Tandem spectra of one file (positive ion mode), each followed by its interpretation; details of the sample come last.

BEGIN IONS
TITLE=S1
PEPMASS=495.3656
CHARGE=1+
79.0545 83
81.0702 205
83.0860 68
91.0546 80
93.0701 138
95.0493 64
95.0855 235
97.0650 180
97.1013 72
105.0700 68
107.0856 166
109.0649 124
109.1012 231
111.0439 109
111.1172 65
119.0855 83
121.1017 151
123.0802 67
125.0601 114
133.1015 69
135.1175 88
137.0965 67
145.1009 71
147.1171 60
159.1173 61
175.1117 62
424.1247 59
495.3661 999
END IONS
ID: Best ion formula, uncertain: C27H52NaO6+. Eluted at 469 s.
Annotated peaks: m/z 79.0545 C6H7+ | m/z 81.0702 C6H9+ | m/z 83.0860 C6H11+ | m/z 91.0546 C7H7+ | m/z 93.0701 C7H9+ | m/z 95.0493 C6H7O+ | m/z 95.0855 C7H11+ | m/z 97.0650 C6H9O+ | m/z 97.1013 C7H13+ | m/z 105.0700 C8H9+ | m/z 107.0856 C8H11+ | m/z 109.0649 C7H9O+ | m/z 109.1012 C8H13+ | m/z 111.0439 C6H7O2+ | m/z 111.1172 C8H15+ | m/z 119.0855 C9H11+ | m/z 125.0601 C7H9O2+ | m/z 135.1175 C10H15+ | m/z 137.0965 C9H13O+ | m/z 145.1009 C11H13+ | m/z 147.1171 C11H15+ | m/z 159.1173 C12H15+ | m/z 175.1117 C12H15O+ | m/z 495.3661 C27H52NaO6+ precursor

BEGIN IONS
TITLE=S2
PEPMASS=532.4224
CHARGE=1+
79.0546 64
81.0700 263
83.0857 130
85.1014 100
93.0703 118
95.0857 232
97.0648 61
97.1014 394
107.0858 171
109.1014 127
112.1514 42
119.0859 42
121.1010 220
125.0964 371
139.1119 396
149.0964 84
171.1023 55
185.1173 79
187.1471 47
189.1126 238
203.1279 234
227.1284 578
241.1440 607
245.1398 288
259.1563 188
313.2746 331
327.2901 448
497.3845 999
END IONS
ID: Best ion formula, uncertain: C29H58NO7+. Eluted at 474 s.
Annotated peaks: m/z 79.0546 C6H7+ | m/z 81.0700 C6H9+ | m/z 83.0857 C6H11+ | m/z 85.1014 C6H13+ | m/z 93.0703 C7H9+ | m/z 95.0857 C7H11+ | m/z 97.0648 C6H9O+ | m/z 97.1014 C7H13+ | m/z 107.0858 C8H11+ | m/z 109.1014 C8H13+ | m/z 119.0859 C9H11+ | m/z 139.1119 C9H15O+ | m/z 149.0964 C10H13O+ | m/z 171.1023 C9H15O3+ | m/z 185.1173 C10H17O3+ | m/z 189.1126 C9H17O4+ | m/z 203.1279 C10H19O4+ | m/z 227.1284 C12H19O4+ | m/z 241.1440 C13H21O4+ | m/z 245.1398 C12H21O5+ | m/z 259.1563 C16H21NO2+• | m/z 313.2746 C19H37O3+ | m/z 327.2901 C20H39O3+ | m/z 497.3845 C29H53O6+ loss of H2O + NH3

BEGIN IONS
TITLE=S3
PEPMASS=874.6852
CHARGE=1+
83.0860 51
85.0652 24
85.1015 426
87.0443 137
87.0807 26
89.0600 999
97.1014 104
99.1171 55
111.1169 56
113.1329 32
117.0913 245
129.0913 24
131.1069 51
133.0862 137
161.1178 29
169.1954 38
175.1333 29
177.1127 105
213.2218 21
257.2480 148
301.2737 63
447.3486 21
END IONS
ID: Ion C45H96NO14+, likely [M+NH4]+ of C45H92O14; structure open. (p = 0.73). Eluted at 482 s.
Annotated peaks: m/z 83.0860 C6H11+ | m/z 85.1015 C6H13+ | m/z 87.0443 C4H7O2+ | m/z 89.0600 C4H9O2+ | m/z 97.1014 C7H13+ | m/z 99.1171 C7H15+ | m/z 111.1169 C8H15+ | m/z 117.0913 C6H13O2+ | m/z 131.1069 C7H15O2+ | m/z 177.1127 C8H17O4+ | m/z 257.2480 C16H33O2+ | m/z 301.2737 C18H37O3+

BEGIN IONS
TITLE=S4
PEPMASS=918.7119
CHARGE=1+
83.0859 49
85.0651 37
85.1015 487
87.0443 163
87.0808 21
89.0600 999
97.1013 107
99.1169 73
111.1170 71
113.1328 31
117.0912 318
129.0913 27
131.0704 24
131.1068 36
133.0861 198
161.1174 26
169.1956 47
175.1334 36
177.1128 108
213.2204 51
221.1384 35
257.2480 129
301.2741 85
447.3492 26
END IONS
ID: By mass alone: 111.1170 C8H15+, 99.1169 C7H15+, 97.1013 C7H13+, 89.0600 C4H9O2+, 87.0443 C4H7O2+, 85.1015 C6H13+. Often a marker: 89.0600 (polyethylene glycol unit); isomers are possible. Eluted at 478 s.

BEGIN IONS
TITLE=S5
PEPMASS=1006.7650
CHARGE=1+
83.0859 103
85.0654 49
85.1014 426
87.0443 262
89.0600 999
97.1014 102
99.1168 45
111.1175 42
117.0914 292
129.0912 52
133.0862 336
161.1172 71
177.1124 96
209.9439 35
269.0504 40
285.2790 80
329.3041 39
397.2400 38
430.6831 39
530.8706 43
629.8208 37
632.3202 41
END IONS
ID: By mass alone: 117.0914 C6H13O2+, 97.1014 C7H13+, 89.0600 C4H9O2+, 87.0443 C4H7O2+, 85.1014 C6H13+, 83.0859 C6H11+. Often a marker: 89.0600 (polyethylene glycol unit); isomers are possible. Eluted at 479 s.

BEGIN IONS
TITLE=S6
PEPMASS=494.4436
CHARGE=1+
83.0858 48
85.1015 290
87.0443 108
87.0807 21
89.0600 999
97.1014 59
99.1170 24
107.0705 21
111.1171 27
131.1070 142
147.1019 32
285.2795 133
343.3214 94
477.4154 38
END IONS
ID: [M+NH4]+ of C27H56O6; a weak lead is CCCCCCCCCCCCCCOCC(C)OCC(C)OCC(C)OCCOCCO or something close to it. (p = 0.51). Eluted at 484 s.
Structure candidates for C27H56O6 [M+NH4]+, most likely first: CCCCCCCCCCCCCCOCC(C)OCC(C)OCC(C)OCCOCCO: 0.25 | CCCCCCCCCCCCCCOCCOCCOCC(C)OCCOCCOCC (in silico): 0.04 | none of these: 0.71
Annotated peaks: m/z 83.0858 C6H11+ | m/z 85.1015 C6H13+ | m/z 87.0443 C4H7O2+ | m/z 97.1014 C7H13+ | m/z 131.1070 C7H15O2+

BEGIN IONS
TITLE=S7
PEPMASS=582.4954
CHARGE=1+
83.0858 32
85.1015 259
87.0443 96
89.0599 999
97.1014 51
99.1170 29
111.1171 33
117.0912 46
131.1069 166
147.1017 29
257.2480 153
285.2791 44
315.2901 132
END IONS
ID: [M+NH4]+ of C31H64O8; a weak lead is CCCCCCCCCCCCCCOCC(C)OCC(C)OCC(C)OCCOCCOCCOCCO or something close to it. Class: Organooxygen compounds. (p = 0.50). Eluted at 476 s.
Annotated peaks: m/z 85.1015 C6H13+ | m/z 87.0443 C4H7O2+ | m/z 97.1014 C7H13+ | m/z 117.0912 C6H13O2+ | m/z 131.1069 C7H15O2+ | m/z 257.2480 C16H33O2+ | m/z 285.2791 C18H37O2+ | m/z 315.2901 C19H39O3+

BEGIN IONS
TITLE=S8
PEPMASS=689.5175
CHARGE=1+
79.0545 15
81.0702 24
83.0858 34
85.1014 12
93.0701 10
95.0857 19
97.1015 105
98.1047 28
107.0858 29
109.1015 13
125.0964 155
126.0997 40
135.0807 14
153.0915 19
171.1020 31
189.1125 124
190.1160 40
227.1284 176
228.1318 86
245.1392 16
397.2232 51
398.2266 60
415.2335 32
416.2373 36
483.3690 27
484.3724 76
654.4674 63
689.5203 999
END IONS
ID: Best ion formula, uncertain: C36H74NaO10+. This ion alone may not settle the call. (p = 0.68). Eluted at 485 s.
Annotated peaks: m/z 79.0545 C6H7+ | m/z 81.0702 C6H9+ | m/z 83.0858 C6H11+ | m/z 85.1014 C6H13+ | m/z 93.0701 C7H9+ | m/z 95.0857 C7H11+ | m/z 97.1015 C7H13+ | m/z 107.0858 C8H11+ | m/z 109.1015 C8H13+ | m/z 153.0915 C9H13O2+ | m/z 171.1020 C9H15O3+ | m/z 189.1125 C9H17O4+ | m/z 227.1284 C12H19O4+ | m/z 245.1392 C12H21O5+ | m/z 483.3690 C26H52NaO6+ | m/z 689.5203 C36H74NaO10+ precursor

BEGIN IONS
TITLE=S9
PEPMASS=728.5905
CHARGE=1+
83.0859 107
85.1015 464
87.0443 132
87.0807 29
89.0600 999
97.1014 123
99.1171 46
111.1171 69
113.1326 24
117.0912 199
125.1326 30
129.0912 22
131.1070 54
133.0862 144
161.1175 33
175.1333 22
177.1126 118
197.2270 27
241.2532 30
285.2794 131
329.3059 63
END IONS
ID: [M+NH4]+ of C38H78O11; a weak lead is CCCCCCCCCCCCOCC(C)OCC(C)OCC(C)OCC(C)OCC(C)OCC(C)OCCOCCOCCOCCO or something close to it. Class: Organooxygen compounds. A better scan would help confirm this. (p = 0.51). Eluted at 482 s.
Annotated peaks: m/z 83.0859 C6H11+ | m/z 85.1015 C6H13+ | m/z 87.0443 C4H7O2+ | m/z 97.1014 C7H13+ | m/z 99.1171 C7H15+ | m/z 111.1171 C8H15+ | m/z 117.0912 C6H13O2+ | m/z 131.1070 C7H15O2+ | m/z 285.2794 C18H37O2+ | m/z 329.3059 C20H41O3+

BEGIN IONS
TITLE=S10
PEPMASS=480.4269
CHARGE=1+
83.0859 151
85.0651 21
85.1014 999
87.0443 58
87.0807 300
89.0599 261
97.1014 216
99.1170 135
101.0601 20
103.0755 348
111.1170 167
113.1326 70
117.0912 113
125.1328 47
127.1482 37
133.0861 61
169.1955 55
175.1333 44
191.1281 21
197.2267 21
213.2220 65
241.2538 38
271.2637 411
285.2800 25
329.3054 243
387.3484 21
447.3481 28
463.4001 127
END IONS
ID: Ion C26H58NO6+, likely [M+NH4]+ of C26H54O6; structure open. Class: Organooxygen compounds. (p = 0.89). Eluted at 470 s.
Structure candidates for C26H54O6 [M+NH4]+, most likely first: CCCCCCCCCCCCOCCOCC(C)OCC(C)OCC(C)OCC(C)O (in silico): 0.10 | none of these: 0.90
Annotated peaks: m/z 83.0859 C6H11+ | m/z 85.1014 C6H13+ | m/z 87.0443 C4H7O2+ | m/z 87.0807 C5H11O+ | m/z 97.1014 C7H13+ | m/z 99.1170 C7H15+ | m/z 103.0755 C5H11O2+ | m/z 111.1170 C8H15+ | m/z 113.1326 C8H17+ | m/z 117.0912 C6H13O2+ | m/z 125.1328 C9H17+ | m/z 169.1955 C12H25+ | m/z 175.1333 C9H19O3+ | m/z 213.2220 C14H29O+ | m/z 463.4001 C26H55O6+ loss of NH3

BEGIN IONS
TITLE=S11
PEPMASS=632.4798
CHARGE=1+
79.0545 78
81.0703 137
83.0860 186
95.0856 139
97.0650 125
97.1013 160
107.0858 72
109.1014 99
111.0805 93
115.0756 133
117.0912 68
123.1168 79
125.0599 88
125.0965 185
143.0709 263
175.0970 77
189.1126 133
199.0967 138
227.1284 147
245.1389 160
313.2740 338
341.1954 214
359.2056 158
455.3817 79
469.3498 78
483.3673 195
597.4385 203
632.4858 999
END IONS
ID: By mass alone: 143.0709 C7H11O3+, 123.1168 C9H15+, 109.1014 C8H13+, 107.0858 C8H11+, 97.1013 C7H13+, 95.0856 C7H11+, 83.0860 C6H11+, 81.0703 C6H9+, 79.0545 C6H7+. Eluted at 477 s.

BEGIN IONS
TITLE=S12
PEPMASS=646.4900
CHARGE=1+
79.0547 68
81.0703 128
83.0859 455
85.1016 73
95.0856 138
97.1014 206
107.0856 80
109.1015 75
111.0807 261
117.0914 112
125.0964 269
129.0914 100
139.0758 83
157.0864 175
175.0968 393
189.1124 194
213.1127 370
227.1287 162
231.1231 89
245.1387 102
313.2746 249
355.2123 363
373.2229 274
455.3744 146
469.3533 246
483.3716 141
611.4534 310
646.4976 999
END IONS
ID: Losses from the precursor: H2O + NH3 to 611.4534. Formula candidates: C35H68NO9+, score 0.66. If C35H68NO9+: fragments: 611.4534 C35H63O8+, 483.3716 C28H51O6+, 469.3533 C27H49O6+, 455.3744 C27H51O5+, 373.2229 C19H33O7+, 355.2123 C19H31O6+, 313.2746 C19H37O3+, 245.1387 C12H21O5+, 231.1231 C11H19O5+, 227.1287 C12H19O4+, 213.1127 C11H17O4+, 189.1124 C9H17O4+, 175.0968 C8H15O4+, 157.0864 C8H13O3+, 139.0758 C8H11O2+, 129.0914 C7H13O2+, 117.0914 C6H13O2+, 111.0807 C7H11O+, 109.1015 C8H13+, 107.0856 C8H11+, 97.1014 C7H13+, 95.0856 C7H11+, 85.1016 C6H13+, 83.0859 C6H11+, 81.0703 C6H9+, 79.0547 C6H7+. Eluted at 484 s.

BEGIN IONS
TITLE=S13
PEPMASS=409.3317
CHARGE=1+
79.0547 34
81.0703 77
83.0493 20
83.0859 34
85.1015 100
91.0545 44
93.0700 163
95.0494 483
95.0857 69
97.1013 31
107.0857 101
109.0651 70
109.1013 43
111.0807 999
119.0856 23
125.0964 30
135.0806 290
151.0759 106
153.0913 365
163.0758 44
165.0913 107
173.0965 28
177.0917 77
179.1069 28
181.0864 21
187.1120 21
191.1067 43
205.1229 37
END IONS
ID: Ion C25H45O4+, likely [M+H]+ of C25H44O4; structure open. (p = 0.72). Eluted at 471 s.
Annotated peaks: m/z 81.0703 C6H9+ | m/z 85.1015 C6H13+ | m/z 91.0545 C7H7+ | m/z 93.0700 C7H9+ | m/z 95.0494 C6H7O+ | m/z 95.0857 C7H11+ | m/z 107.0857 C8H11+ | m/z 109.0651 C7H9O+ | m/z 109.1013 C8H13+ | m/z 111.0807 C7H11O+ | m/z 151.0759 C9H11O2+ | m/z 153.0913 C9H13O2+ | m/z 163.0758 C10H11O2+ | m/z 165.0913 C10H13O2+ | m/z 177.0917 C11H13O2+ | m/z 191.1067 C12H15O2+

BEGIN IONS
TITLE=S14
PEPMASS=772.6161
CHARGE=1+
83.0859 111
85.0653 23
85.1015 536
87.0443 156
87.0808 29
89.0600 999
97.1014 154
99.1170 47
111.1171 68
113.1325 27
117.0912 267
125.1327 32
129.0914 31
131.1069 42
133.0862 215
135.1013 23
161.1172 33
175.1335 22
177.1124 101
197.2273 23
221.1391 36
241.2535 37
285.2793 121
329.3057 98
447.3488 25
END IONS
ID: [M+NH4]+ of C40H82O12; a weak lead is CCCCCCCCCCCCCCCCCCOCCOCCOCCOCCOCCOCCOCCOCCOCCOCCOCCO or something close to it. Class: Organooxygen compounds. (p = 0.52). Eluted at 481 s.
Annotated peaks: m/z 83.0859 C6H11+ | m/z 85.1015 C6H13+ | m/z 87.0443 C4H7O2+ | m/z 89.0600 C4H9O2+ | m/z 97.1014 C7H13+ | m/z 99.1170 C7H15+ | m/z 111.1171 C8H15+ | m/z 117.0912 C6H13O2+ | m/z 131.1069 C7H15O2+ | m/z 177.1124 C8H17O4+ | m/z 285.2793 C18H37O2+ | m/z 329.3057 C20H41O3+

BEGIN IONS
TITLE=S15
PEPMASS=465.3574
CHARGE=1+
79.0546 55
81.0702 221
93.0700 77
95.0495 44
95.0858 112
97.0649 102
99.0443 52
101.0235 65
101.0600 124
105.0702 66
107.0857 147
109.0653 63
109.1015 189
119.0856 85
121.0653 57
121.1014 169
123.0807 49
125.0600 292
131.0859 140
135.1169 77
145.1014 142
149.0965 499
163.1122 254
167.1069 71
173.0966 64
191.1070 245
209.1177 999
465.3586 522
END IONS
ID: Best ion formula, uncertain: C28H49O5+. A better scan would help confirm this. (p = 0.90). Eluted at 479 s.
Annotated peaks: m/z 79.0546 C6H7+ | m/z 81.0702 C6H9+ | m/z 93.0700 C7H9+ | m/z 95.0495 C6H7O+ | m/z 95.0858 C7H11+ | m/z 97.0649 C6H9O+ | m/z 99.0443 C5H7O2+ | m/z 101.0235 C4H5O3+ | m/z 101.0600 C5H9O2+ | m/z 105.0702 C8H9+ | m/z 107.0857 C8H11+ | m/z 109.0653 C7H9O+ | m/z 109.1015 C8H13+ | m/z 119.0856 C9H11+ | m/z 121.0653 C8H9O+ | m/z 125.0600 C7H9O2+ | m/z 131.0859 C10H11+ | m/z 135.1169 C10H15+ | m/z 145.1014 C11H13+ | m/z 149.0965 C10H13O+ | m/z 163.1122 C11H15O+ | m/z 167.1069 C10H15O2+ | m/z 173.0966 C12H13O+ | m/z 191.1070 C12H15O2+ | m/z 209.1177 C12H17O3+ | m/z 465.3586 C28H49O5+ precursor

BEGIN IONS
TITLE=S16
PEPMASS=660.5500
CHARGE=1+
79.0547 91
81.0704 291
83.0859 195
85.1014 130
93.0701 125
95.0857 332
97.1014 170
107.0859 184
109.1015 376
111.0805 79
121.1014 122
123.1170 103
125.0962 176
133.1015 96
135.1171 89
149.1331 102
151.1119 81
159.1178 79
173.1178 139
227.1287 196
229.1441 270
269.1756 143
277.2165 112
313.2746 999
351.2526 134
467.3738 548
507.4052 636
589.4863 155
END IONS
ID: By mass alone: 173.1178 C9H17O3+, 159.1178 C12H15+, 149.1331 C11H17+, 135.1171 C10H15+, 123.1170 C9H15+, 109.1015 C8H13+, 107.0859 C8H11+, 97.1014 C7H13+, 95.0857 C7H11+, 93.0701 C7H9+, 85.1014 C6H13+, 83.0859 C6H11+, 81.0704 C6H9+, 79.0547 C6H7+. Eluted at 481 s.

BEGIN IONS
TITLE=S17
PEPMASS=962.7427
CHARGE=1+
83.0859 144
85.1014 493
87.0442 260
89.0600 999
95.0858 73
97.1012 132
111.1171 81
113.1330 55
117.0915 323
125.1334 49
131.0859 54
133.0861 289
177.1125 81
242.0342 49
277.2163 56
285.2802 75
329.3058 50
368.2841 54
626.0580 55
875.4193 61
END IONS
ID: Best ion formula, uncertain: C49H104NO16+. (p = 0.72). Eluted at 483 s.
Annotated peaks: m/z 83.0859 C6H11+ | m/z 85.1014 C6H13+ | m/z 87.0442 C4H7O2+ | m/z 89.0600 C4H9O2+ | m/z 95.0858 C7H11+ | m/z 97.1012 C7H13+ | m/z 111.1171 C8H15+ | m/z 113.1330 C8H17+ | m/z 117.0915 C6H13O2+ | m/z 125.1334 C9H17+ | m/z 131.0859 C10H11+ | m/z 177.1125 C8H17O4+ | m/z 277.2163 C18H29O2+ | m/z 285.2802 C18H37O2+ | m/z 329.3058 C20H41O3+

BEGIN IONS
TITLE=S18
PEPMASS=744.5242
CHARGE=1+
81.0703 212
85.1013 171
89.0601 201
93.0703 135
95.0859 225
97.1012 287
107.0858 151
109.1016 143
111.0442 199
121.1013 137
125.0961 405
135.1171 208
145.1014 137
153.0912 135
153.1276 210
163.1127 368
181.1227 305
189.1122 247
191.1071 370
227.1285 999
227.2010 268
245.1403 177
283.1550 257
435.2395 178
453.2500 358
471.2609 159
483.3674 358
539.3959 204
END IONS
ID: Best ion formula, uncertain: C40H74NO11+. Eluted at 484 s.
Annotated peaks: m/z 81.0703 C6H9+ | m/z 85.1013 C6H13+ | m/z 93.0703 C7H9+ | m/z 95.0859 C7H11+ | m/z 97.1012 C7H13+ | m/z 107.0858 C8H11+ | m/z 109.1016 C8H13+ | m/z 111.0442 C6H7O2+ | m/z 135.1171 C10H15+ | m/z 145.1014 C11H13+ | m/z 153.0912 C9H13O2+ | m/z 153.1276 C10H17O+ | m/z 163.1127 C11H15O+ | m/z 181.1227 C11H17O2+ | m/z 189.1122 C9H17O4+ | m/z 191.1071 C12H15O2+ | m/z 227.1285 C12H19O4+ | m/z 227.2010 C14H27O2+ | m/z 245.1403 C12H21O5+ | m/z 283.1550 C15H23O5+ | m/z 471.2609 C24H39O9+ | m/z 483.3674 C28H51O6+ | m/z 539.3959 C31H55O7+

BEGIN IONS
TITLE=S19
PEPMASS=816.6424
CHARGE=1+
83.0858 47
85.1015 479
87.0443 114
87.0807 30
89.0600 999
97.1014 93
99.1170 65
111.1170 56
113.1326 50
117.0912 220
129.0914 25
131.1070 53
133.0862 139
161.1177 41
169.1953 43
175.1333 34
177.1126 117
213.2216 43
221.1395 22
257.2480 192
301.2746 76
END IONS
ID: [M+NH4]+ of C42H86O13; a weak lead is CCCCCCCCCCCCCOCCOCCOCCOCCOCCOCCOCCOCCOCCOCCOCCOCCOCCCCC or something close to it. Class: Organooxygen compounds. (p = 0.52). Eluted at 471 s.
Annotated peaks: m/z 83.0858 C6H11+ | m/z 85.1015 C6H13+ | m/z 87.0443 C4H7O2+ | m/z 89.0600 C4H9O2+ | m/z 97.1014 C7H13+ | m/z 99.1170 C7H15+ | m/z 111.1170 C8H15+ | m/z 113.1326 C8H17+ | m/z 117.0912 C6H13O2+ | m/z 131.1070 C7H15O2+ | m/z 161.1177 C8H17O3+ | m/z 169.1953 C12H25+ | m/z 177.1126 C8H17O4+ | m/z 213.2216 C14H29O+ | m/z 257.2480 C16H33O2+ | m/z 301.2746 C18H37O3+

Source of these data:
Organism listed for the study: Homo sapiens
Acquired on: Q Exactive
Study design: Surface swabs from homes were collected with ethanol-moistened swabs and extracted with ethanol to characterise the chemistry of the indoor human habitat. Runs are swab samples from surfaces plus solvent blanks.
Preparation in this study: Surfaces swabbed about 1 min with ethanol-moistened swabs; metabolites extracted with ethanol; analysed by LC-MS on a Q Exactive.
Extract: ethanol
Material: surface swab
Setting: house
Project: Homechem LCMS data
Tags: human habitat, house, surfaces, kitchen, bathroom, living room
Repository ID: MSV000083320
